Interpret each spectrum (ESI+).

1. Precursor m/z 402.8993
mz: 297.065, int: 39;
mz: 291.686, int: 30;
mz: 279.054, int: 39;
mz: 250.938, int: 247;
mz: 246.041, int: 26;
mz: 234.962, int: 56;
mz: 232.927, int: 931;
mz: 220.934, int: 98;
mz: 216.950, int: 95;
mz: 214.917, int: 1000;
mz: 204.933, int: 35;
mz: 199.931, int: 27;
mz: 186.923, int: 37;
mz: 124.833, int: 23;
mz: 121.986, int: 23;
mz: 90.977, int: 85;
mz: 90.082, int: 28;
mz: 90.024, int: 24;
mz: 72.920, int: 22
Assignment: Reads as inorganic or metal-containing ion. RT 79 s.

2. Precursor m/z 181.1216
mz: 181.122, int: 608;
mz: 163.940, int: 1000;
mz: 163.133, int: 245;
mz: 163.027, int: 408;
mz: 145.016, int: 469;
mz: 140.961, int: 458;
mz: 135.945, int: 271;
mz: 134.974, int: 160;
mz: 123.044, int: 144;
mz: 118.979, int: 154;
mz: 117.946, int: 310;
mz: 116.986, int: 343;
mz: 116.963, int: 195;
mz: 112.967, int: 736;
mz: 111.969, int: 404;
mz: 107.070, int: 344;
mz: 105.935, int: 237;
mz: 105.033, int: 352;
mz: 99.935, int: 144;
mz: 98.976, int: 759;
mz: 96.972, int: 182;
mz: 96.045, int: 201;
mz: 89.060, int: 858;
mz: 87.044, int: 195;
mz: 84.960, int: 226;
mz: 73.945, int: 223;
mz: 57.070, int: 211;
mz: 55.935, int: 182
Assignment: Best ion formula, uncertain: C11H17O2+. Much of the strong signal is not assigned to this ion. RT 83 s.

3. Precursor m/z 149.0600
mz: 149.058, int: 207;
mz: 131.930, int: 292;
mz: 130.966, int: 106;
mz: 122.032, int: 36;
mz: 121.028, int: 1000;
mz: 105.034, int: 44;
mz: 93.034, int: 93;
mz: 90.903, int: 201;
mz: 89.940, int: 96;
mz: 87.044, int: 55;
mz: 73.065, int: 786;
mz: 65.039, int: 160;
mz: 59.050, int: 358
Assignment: C9H9O2+; most likely C9H8O2 as [M+H]+. No structure assigned. RT 154 s.

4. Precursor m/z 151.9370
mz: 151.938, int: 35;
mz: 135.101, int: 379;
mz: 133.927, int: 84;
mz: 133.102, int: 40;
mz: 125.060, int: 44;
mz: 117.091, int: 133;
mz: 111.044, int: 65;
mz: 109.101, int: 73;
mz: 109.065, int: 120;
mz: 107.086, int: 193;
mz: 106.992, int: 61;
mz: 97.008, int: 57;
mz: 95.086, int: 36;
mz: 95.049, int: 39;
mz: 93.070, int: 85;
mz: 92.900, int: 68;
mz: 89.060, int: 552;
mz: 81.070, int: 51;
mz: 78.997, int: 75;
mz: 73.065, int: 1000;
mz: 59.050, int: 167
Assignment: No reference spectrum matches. Formula: undetermined. RT 167 s.

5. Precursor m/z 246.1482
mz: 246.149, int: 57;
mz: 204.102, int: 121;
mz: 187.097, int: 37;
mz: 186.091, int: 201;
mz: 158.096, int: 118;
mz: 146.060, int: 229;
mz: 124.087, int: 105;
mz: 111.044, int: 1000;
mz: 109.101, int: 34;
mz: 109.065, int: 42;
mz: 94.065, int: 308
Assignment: C15H20NO2+; most likely C15H19NO2 as [M+H]+. No structure assigned. RT 551 s.
Fragment ions: m/z 94.065 C6H8N+; m/z 109.065 C7H9O+; m/z 111.044 C6H7O2+; m/z 146.060 C9H8NO+; m/z 158.096 C11H12N+; m/z 186.091 C12H12NO+; m/z 204.102 C12H14NO2+; m/z 246.149 precursor

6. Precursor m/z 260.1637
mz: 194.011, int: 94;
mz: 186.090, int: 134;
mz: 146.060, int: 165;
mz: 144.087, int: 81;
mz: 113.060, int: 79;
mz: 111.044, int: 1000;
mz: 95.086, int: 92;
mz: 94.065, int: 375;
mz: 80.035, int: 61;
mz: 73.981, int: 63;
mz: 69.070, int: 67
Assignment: C16H22NO2+; most likely C16H21NO2 as [M+H]+. No structure assigned. RT 568 s.
Fragment ions: m/z 69.070 C5H9+; m/z 94.065 C6H8N+; m/z 95.086 C7H11+; m/z 111.044 C6H7O2+; m/z 113.060 C6H9O2+; m/z 146.060 C9H8NO+; m/z 186.090 C12H12NO+

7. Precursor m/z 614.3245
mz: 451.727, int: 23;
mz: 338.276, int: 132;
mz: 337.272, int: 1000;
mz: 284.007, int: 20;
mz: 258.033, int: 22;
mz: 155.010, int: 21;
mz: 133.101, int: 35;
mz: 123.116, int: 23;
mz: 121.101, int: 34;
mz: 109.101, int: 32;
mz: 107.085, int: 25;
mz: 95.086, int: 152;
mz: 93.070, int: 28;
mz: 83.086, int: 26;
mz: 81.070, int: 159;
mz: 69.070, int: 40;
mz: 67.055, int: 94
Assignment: Likely the lipid LPI 18:2 (C27H49O12P, [M+NH4]+). RT 856 s.
Fragment ions: m/z 67.055 C5H7+; m/z 81.070 C6H9+; m/z 95.086 C7H11+; m/z 337.272 C21H37O3+

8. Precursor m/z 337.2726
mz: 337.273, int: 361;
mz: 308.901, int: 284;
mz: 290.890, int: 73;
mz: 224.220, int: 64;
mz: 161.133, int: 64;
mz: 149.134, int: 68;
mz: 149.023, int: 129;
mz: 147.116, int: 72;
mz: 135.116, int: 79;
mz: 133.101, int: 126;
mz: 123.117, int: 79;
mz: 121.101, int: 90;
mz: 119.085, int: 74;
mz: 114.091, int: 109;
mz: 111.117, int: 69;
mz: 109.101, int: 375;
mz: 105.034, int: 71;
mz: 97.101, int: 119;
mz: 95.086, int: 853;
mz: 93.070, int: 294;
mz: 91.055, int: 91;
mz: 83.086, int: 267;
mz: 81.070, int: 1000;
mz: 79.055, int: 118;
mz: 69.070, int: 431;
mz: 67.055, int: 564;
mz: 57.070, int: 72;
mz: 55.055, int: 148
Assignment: Likely the lipid MG 18:2 (C21H38O4, [M+H-H2O]+). RT 870 s.
Fragment ions: m/z 55.055 C4H7+; m/z 57.070 C4H9+; m/z 67.055 C5H7+; m/z 69.070 C5H9+; m/z 79.055 C6H7+; m/z 81.070 C6H9+; m/z 83.086 C6H11+; m/z 91.055 C7H7+; m/z 93.070 C7H9+; m/z 95.086 C7H11+; m/z 97.101 C7H13+; m/z 105.034 C7H5O+; m/z 109.101 C8H13+; m/z 111.117 C8H15+; m/z 119.085 C9H11+; m/z 121.101 C9H13+; m/z 123.117 C9H15+; m/z 133.101 C10H13+; m/z 135.116 C10H15+; m/z 147.116 C11H15+; m/z 161.133 C12H17+; m/z 337.273 precursor

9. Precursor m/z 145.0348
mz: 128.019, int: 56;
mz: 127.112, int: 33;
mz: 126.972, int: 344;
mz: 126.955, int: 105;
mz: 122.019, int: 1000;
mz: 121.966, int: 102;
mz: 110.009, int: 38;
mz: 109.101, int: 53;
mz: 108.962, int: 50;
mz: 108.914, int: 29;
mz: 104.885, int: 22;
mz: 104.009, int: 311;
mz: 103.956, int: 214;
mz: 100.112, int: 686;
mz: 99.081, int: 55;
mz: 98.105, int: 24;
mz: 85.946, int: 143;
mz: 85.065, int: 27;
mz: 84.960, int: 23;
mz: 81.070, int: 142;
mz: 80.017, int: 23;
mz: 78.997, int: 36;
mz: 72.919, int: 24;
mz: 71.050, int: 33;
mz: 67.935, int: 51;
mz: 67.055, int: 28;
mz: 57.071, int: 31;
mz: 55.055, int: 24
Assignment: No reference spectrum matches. Formula: undetermined. RT 900 s.

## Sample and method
The study covers: Bacteria, Fungi
MS platform: Q Exactive Plus
Material: building material coupon swab
Setting: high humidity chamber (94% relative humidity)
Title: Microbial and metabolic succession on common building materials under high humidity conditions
Tags: metabolomics, built environment
Repository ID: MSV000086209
